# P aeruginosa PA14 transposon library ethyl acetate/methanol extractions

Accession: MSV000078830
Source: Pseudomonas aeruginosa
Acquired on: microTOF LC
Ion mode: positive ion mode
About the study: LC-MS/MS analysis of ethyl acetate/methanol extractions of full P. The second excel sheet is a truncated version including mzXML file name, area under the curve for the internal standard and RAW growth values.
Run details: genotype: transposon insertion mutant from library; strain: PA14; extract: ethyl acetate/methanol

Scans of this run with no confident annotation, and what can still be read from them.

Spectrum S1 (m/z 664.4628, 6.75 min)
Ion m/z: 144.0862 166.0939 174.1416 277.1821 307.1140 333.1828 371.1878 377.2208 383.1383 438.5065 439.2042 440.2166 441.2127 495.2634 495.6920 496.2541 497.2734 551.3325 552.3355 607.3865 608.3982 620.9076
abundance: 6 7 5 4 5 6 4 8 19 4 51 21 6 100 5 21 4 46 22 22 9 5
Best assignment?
Tentative composition C39H62N5O2S+.
Annotated peaks: 608.3982 C35H54N5O2S+ loss of C4H8 | 440.2166 C23H30N5O2S+ | 377.2208 C24H29N2O2+ | 371.1878 C20H27N4OS+ | 333.1828 C23H25O2+
Chance of each structure for C39H61N5O2S [M+H]+: CCCCCCCCSc1nc(Nc2cc(C(C)(C)C)c(O)c(C(C)(C)C)c2)nc(Nc2cc(C(C)(C)C)c(O)c(C(C)(C)C)c2)n1 14% | not listed 86%

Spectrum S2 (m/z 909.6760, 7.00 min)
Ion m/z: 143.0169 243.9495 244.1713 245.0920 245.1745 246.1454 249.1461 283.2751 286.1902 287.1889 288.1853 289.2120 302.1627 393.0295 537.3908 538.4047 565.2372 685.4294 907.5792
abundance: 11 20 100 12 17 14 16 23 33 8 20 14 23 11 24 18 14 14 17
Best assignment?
Tentative composition C52H93O12+. Another ion of the same compound would help confirm this.

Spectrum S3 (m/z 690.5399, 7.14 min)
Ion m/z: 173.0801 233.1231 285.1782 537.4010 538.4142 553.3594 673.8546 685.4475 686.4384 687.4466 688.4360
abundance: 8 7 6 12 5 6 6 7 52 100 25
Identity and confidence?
Tentative composition C38H77NO7P+. Some main peaks are unassigned, so the spectrum may be mixed.

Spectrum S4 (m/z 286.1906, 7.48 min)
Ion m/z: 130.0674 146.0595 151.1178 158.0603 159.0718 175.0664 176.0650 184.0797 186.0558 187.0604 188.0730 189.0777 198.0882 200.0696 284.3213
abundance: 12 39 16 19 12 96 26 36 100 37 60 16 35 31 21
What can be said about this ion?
Likely calcium adduct ion: CaC17H28N+.

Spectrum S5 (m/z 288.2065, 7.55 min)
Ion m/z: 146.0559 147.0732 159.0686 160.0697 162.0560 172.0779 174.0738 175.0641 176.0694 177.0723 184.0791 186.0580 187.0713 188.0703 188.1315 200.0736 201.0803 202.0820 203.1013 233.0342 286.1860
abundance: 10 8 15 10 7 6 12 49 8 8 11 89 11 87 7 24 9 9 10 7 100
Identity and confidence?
Likely magnesium adduct ion: MgC14H29N2ONa+.

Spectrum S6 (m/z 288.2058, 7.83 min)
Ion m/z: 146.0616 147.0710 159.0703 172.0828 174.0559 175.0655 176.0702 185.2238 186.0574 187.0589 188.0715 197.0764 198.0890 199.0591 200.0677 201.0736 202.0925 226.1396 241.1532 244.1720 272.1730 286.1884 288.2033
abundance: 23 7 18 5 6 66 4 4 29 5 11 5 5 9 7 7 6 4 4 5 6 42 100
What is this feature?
Likely magnesium adduct ion: MgC14H29N2ONa+.
